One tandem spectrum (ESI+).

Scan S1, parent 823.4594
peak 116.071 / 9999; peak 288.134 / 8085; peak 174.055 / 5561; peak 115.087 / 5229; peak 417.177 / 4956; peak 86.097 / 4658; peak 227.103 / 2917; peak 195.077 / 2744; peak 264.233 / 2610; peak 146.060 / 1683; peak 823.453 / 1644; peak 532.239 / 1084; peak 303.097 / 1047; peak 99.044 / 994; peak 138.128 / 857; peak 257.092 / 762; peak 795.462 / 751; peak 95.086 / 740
Ion formula probably C42H67N2O14+. Another ion of the same compound would help confirm this. It comes off at 9.5 min.
Assigned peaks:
- 86.097 C5H12N+
- 95.086 C7H11+
- 99.044 C5H7O2+
- 115.087 C5H11N2O+
- 116.071 C5H10NO2+
- 138.128 C9H16N+
- 146.060 C9H8NO+
- 174.055 C10H8NO2+
- 195.077 C9H11N2O3+
- 227.103 C10H15N2O4+
- 257.092 C14H13N2O3+
- 264.233 C17H30NO+
- 303.097 C15H15N2O5+
- 532.239 C24H38NO12+
- 795.462 C41H67N2O13+ (loss of CO)
- 823.453 C42H67N2O14+ (precursor)

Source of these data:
Source given for the study: environmental samples
MS platform: Q Exactive
Study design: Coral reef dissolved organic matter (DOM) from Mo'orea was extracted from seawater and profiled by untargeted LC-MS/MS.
Method: Q Exactive LC-MS/MS, PPL extract
Setting: coral reef, Mo'orea
Material: seawater DOM (PPL extract)
Title: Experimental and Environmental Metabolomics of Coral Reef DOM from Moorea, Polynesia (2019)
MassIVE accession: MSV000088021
